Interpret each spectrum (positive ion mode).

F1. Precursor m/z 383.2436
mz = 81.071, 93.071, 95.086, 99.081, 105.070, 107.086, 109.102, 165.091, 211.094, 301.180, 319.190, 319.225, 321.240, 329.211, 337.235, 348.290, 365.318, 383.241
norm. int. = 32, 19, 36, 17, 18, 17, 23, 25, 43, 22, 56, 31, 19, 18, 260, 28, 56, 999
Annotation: Low-mass fragments fit 109.102 C8H13+, 107.086 C8H11+, 105.070 C8H9+, 99.081 C6H11O+, 95.086 C7H11+, 93.071 C7H9+, 81.071 C6H9+. No formula scored well. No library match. Observed at 420 s.

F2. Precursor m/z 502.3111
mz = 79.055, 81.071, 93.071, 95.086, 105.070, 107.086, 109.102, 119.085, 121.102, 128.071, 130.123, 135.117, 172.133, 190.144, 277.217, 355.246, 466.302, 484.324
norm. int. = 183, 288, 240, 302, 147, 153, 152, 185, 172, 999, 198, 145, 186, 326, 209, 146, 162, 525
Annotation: Low-mass fragments fit 135.117 C10H15+, 128.071 C6H10NO2+, 119.085 C9H11+, 109.102 C8H13+, 107.086 C8H11+, 105.070 C8H9+, 95.086 C7H11+, 93.071 C7H9+, 81.071 C6H9+, 79.055 C6H7+. No formula scored well. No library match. Observed at 423 s.

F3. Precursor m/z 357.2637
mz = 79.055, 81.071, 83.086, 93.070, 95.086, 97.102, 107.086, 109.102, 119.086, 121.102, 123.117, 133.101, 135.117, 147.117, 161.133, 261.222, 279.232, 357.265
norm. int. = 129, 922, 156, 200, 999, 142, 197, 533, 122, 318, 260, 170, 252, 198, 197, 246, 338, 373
ion = C6H7+, C6H9+, C6H11+, C7H9+, C7H11+, C7H13+, C8H11+, C8H13+, C9H11+, -, C9H15+, C10H13+, C10H15+, C11H15+, C12H17+, C18H29O+, C18H31O2+, C20H37O5+ precursor
Annotation: Likely formula C20H36O5 ([M+H]+, ion C20H37O5+). Observed at 428 s.

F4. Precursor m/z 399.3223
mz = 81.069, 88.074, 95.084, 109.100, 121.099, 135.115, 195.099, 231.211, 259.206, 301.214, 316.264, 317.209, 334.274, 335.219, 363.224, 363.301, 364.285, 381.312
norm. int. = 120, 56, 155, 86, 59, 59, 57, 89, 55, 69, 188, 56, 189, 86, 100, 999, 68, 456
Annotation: Losses from the precursor: H2O to 381.312, 2 H2O to 363.301. Candidate ion formulas, none certain: C22H43N2O4+ (44% of fragment height). The first would be C22H42N2O4 as [M+H]+. If C22H43N2O4+: fragment formulas: 381.312 C22H41N2O3+, 364.285 C22H38NO3+, 363.301 C22H39N2O2+, 334.274 C21H36NO2+, 316.264 C21H34NO+, 301.214 C15H29N2O4+. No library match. Observed at 402 s.

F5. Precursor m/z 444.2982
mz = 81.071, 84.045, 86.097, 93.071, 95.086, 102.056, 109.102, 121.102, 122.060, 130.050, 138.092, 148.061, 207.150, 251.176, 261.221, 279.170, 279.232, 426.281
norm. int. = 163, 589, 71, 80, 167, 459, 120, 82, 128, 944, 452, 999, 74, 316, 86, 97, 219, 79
ion = C6H9+, C4H6NO+, C5H12N+, C7H9+, C7H11+, C4H8NO2+, C8H13+, -, C7H8NO+, C5H8NO3+, C8H12NO+, C5H10NO4+, -, -, C18H29O+, -, C18H31O2+, -
Annotation: [M+H]+ of C23H41NO7; a weak lead is 2-(17-carboxyheptadecanoylamino)pentanedioic acid, O=C(O)CCCCCCCCCCCCCCCCC(=O)NC(CCC(=O)O)C(=O)O or something close to it. Observed at 410 s.
Possible structures for C23H41NO7 [M+H]+ (probability): 2-(17-carboxyheptadecanoylamino)pentanedioic acid, O=C(O)CCCCCCCCCCCCCCCCC(=O)NC(CCC(=O)O)C(=O)O: 0.14 | O=C(O)CCC(NC(=O)CCCCCCCC1OC1CCCCCCCCO)C(=O)O (in silico): 0.05 | something else: 0.81

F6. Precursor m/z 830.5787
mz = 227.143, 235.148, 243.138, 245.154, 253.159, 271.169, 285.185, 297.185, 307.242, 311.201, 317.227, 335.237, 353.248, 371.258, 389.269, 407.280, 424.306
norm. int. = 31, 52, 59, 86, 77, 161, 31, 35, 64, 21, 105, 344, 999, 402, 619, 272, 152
ion = -, C18H19+, C16H19O2+, C16H21O2+, C18H21O+, C18H23O2+, -, -, C23H31+, -, C24H29+, C24H31O+, C24H33O2+, C24H35O3+, C24H37O4+, C24H39O5+, C24H42NO5+
Annotation: [2M+NH4]+ of C24H38O5; probably 3-Dehydrocholic acid, CC(CCC(=O)O)C1CCC2C3C(O)CC4CC(=O)CCC4(C)C3CC(O)C12C or a near isomer. Another ion of the same compound would help confirm this. Observed at 408 s.

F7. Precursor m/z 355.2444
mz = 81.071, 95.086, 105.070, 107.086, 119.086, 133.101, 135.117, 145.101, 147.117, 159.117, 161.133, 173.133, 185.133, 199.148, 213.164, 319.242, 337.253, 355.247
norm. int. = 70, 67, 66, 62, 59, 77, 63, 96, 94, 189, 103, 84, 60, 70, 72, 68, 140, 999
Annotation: Tentative composition C24H33O2+. The selected precursor is its M+2 isotope peak. Observed at 404 s.

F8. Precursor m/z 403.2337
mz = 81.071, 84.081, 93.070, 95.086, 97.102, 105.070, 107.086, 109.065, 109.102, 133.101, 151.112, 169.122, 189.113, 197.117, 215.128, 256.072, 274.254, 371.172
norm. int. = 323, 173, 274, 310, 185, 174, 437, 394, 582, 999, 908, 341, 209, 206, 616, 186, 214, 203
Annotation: Low-mass fragments fit 151.112 C10H15O+, 133.101 C10H13+, 109.102 C8H13+, 109.065 C7H9O+, 107.086 C8H11+, 105.070 C8H9+, 97.102 C7H13+, 95.086 C7H11+, 93.070 C7H9+, 84.081 C5H10N+, 81.071 C6H9+. Often a marker: 84.081 (lysine or pipecolate immonium); isomers are possible. Candidate ion formulas, none certain: C21H31N4O4+ (88% of fragment height). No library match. Observed at 422 s.

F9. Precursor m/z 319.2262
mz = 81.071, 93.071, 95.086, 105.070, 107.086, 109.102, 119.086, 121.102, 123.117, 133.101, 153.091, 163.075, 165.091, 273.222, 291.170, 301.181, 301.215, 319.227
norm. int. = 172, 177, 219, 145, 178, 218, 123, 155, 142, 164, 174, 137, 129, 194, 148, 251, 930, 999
ion = C6H9+, C7H9+, C7H11+, C8H9+, C8H11+, C8H13+, C9H11+, -, C9H15+, C10H13+, C9H13O2+, C10H11O2+, C10H13O2+, C19H29O+, -, -, -, C20H31O3+ precursor
Annotation: Ion formula C20H31O3+; adduct and structure open. Observed at 426 s.

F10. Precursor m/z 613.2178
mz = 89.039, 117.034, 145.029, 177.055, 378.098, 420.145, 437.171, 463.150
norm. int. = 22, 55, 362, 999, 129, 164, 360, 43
ion = -, C8H5O+, C9H5O2+, C10H9O3+, C21H16NO6+, C24H22NO6+, C24H25N2O6+, C25H23N2O7+
Annotation: Tentative composition C34H33N2O9+. Observed at 412 s.

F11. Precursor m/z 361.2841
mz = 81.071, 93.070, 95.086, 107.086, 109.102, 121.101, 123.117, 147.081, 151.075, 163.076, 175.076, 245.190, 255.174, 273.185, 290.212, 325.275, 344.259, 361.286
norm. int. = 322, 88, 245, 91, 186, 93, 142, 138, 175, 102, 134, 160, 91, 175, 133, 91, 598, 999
ion = C6H9+, C7H9+, C7H11+, C8H11+, C8H13+, -, C9H15+, C10H11O+, C9H11O2+, C10H11O2+, C11H11O2+, C17H25O+, -, C18H25O2+, C18H28NO2+, -, C22H34NO2+, C22H37N2O2+ precursor
Annotation: Ion formula C22H37N2O2+; adduct and structure open. A better scan would help confirm this. Observed at 406 s.

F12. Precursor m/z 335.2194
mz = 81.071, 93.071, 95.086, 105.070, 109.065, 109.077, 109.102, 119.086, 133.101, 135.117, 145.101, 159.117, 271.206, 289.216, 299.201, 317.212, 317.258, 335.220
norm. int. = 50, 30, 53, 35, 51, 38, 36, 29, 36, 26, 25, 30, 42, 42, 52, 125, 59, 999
ion = C6H9+, C7H9+, C7H11+, C8H9+, C7H9O+, -, C8H13+, C9H11+, C10H13+, C10H15+, C11H13+, C12H15+, -, -, -, -, -, C18H32NaO4+ precursor
Annotation: Ion formula C18H32NaO4+; adduct and structure open. Another ion of the same compound would help confirm this. Observed at 425 s.

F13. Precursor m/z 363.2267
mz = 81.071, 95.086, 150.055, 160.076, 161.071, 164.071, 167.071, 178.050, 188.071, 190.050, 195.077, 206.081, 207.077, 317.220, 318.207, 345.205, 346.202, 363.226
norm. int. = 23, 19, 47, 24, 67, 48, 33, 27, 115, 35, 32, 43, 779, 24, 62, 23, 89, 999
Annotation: Losses from the precursor: NH3 to 346.202. Candidate ion formulas, none certain: C20H31N2O4+ (93% of fragment height). The first would be C20H30N2O4 as [M+H]+. If C20H31N2O4+: fragments: 346.202 C20H28NO4+, 318.207 C19H28NO3+, 207.077 C10H11N2O3+, 206.081 C11H12NO3+, 195.077 C9H11N2O3+, 190.050 C10H8NO3+, 188.071 C11H10NO2+, 167.071 C9H11O3+, 164.071 C9H10NO2+, 161.071 C9H9N2O+, 150.055 C8H8NO2+. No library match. Observed at 418 s.

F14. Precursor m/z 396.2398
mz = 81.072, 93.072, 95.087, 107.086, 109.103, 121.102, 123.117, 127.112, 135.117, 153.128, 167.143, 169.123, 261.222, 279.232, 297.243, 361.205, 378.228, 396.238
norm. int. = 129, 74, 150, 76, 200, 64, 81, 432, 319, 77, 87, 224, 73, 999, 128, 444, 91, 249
ion = -, -, -, C8H11+, -, -, C9H15+, C8H15O+, C10H15+, C10H17O+, C11H19O+, C10H17O2+, -, -, C18H33O3+, C18H33O5S+, -, C18H38NO6S+ precursor
Annotation: Likely formula C18H34O6S ([M+NH4]+, ion C18H38NO6S+). Observed at 417 s.
Possible structures for C18H34O6S [M+NH4]+ (probability): 9-(3-heptyloxiran-2-yl)-9-sulfononanoic acid, CCCCCCCC1OC1C(CCCCCCCC(=O)O)S(=O)(=O)O: 0.04 | CCCCCCCC(=O)CC(CCCCCCCC(=O)O)S(=O)(=O)O (in silico): 0.04 | CCCCCCCC(=O)C(CCCCCCCCC(=O)O)S(=O)(=O)O (in silico): 0.03 | something else: 0.89

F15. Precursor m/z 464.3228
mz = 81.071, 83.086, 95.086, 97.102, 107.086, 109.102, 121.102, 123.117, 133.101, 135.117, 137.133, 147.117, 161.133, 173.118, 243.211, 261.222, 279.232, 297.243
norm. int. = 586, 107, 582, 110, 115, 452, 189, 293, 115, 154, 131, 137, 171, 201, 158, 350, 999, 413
ion = C6H9+, C6H11+, C7H11+, C7H13+, C8H11+, C8H13+, -, C9H15+, C10H13+, C10H15+, C10H17+, C11H15+, C12H17+, C9H17O3+, C18H27+, -, -, C18H33O3+
Annotation: Likely formula C23H42O8 ([M+NH4]+, ion C23H46NO8+). Observed at 427 s.

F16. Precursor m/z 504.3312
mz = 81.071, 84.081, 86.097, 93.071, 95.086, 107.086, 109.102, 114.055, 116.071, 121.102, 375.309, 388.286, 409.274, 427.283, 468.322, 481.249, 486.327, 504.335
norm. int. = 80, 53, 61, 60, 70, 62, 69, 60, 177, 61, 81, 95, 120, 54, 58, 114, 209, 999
ion = C6H9+, C5H10N+, C5H12N+, C7H9+, C7H11+, C8H11+, C8H13+, C5H8NO2+, C5H10NO2+, -, -, C24H38NO3+, C27H37O3+, C27H39O4+, -, -, -, C29H46NO6+ precursor
Annotation: Tentative composition C29H46NO6+. Observed at 407 s.

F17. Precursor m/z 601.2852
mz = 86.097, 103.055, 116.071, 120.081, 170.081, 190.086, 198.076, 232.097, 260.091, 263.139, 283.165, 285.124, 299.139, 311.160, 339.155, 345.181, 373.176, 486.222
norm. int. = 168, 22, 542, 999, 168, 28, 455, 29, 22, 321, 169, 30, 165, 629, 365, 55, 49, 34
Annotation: Low-mass fragments fit 120.081 C8H10N+, 116.071 C5H10NO2+, 86.097 C5H12N+. Often a marker: 120.081 (phenylalanine immonium), 86.097 (leucine or isoleucine immonium); isomers are possible. No formula scored well. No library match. Observed at 404 s.

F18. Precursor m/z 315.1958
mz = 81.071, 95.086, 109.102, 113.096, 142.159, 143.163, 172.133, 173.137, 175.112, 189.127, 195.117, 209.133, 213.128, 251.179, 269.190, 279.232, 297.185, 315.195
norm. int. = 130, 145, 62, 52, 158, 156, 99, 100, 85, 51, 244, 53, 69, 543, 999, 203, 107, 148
ion = C6H9+, C7H11+, C8H13+, C7H13O+, -, -, -, -, C12H15O+, C13H17O+, C15H15+, C16H17+, C15H17O+, C19H23+, C19H25O+, -, C20H25O2+, C20H27O3+ precursor
Annotation: Likely formula C20H26O3 ([M+H]+, ion C20H27O3+). Observed at 406 s.

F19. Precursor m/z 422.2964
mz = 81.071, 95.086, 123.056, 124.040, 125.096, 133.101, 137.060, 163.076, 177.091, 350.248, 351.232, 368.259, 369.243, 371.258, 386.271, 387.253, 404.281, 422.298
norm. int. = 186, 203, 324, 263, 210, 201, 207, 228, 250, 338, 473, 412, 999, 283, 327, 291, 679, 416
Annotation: Low-mass fragments fit 133.101 C10H13+, 125.096 C8H13O+, 124.040 C6H6NO2+, 123.056 C6H7N2O+, 95.086 C7H11+, 81.071 C6H9+. No formula scored well. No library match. Observed at 422 s.

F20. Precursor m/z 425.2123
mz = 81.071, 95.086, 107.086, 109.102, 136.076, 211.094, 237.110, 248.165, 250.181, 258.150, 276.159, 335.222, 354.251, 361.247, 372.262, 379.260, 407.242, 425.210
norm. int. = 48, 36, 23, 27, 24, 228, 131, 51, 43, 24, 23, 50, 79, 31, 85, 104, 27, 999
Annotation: Low-mass fragments fit 136.076 C8H10NO+, 109.102 C8H13+, 107.086 C8H11+, 95.086 C7H11+, 81.071 C6H9+. No formula scored well. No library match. Observed at 422 s.

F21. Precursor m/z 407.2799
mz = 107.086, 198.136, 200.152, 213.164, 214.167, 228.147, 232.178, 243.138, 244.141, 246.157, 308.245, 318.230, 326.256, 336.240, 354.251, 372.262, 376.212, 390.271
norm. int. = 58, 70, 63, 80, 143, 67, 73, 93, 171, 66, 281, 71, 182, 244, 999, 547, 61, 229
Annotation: Ion formula C24H39O5+; adduct and structure open. A better scan would help confirm this. Much of the strong signal is not assigned to this ion. Observed at 410 s.

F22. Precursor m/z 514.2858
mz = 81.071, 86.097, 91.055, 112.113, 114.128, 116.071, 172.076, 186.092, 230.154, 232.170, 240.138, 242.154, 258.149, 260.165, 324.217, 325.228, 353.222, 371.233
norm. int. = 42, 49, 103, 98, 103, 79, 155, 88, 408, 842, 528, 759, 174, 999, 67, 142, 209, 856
ion = C6H9+, -, C7H7+, -, -, -, C11H10NO+, C12H12NO+, C15H20NO+, C15H22NO+, C16H18NO+, C16H20NO+, C16H20NO2+, C16H22NO2+, -, -, -, -
Annotation: Tentative composition C22H44NO12+. The call may need more than this one scan. Observed at 421 s.

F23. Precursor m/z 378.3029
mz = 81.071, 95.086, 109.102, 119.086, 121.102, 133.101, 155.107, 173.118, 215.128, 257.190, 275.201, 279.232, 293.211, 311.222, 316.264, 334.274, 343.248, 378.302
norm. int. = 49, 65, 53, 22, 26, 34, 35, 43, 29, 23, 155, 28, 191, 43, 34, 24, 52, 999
ion = C6H9+, C7H11+, C8H13+, C9H11+, -, C10H13+, C9H15O2+, C9H17O3+, -, -, C18H27O2+, C18H31O2+, C18H29O3+, -, C21H34NO+, C21H36NO2+, -, C23H40NO3+ precursor
Annotation: Tentative composition C23H40NO3+. Observed at 422 s.

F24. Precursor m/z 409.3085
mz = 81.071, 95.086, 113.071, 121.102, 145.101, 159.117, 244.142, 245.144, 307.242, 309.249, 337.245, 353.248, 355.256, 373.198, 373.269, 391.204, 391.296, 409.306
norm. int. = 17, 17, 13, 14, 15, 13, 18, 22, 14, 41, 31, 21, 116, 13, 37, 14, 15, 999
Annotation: Low-mass fragments fit 159.117 C12H15+, 145.101 C11H13+, 113.071 C5H9N2O+, 95.086 C7H11+, 81.071 C6H9+. No formula scored well. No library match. Observed at 409 s.

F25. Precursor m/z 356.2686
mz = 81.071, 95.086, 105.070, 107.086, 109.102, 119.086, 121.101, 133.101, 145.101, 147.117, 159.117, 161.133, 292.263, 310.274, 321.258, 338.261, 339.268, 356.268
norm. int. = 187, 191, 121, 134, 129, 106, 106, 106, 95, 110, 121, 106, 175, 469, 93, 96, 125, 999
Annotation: Low-mass fragments fit 161.133 C12H17+, 159.117 C12H15+, 147.117 C11H15+, 145.101 C11H13+, 133.101 C10H13+, 119.086 C9H11+, 109.102 C8H13+, 107.086 C8H11+, 105.070 C8H9+, 95.086 C7H11+, 81.071 C6H9+. No formula scored well. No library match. Observed at 420 s.

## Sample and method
Organism or sample type: Mus musculus
Acquired on: Q Exactive
Study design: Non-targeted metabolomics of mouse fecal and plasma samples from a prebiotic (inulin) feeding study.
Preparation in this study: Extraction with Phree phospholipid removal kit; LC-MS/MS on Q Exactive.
Material: feces
Extract: Phree phospholipid removal kit
Treatment: inulin prebiotic
Data set: Plasma and Fecal Samples
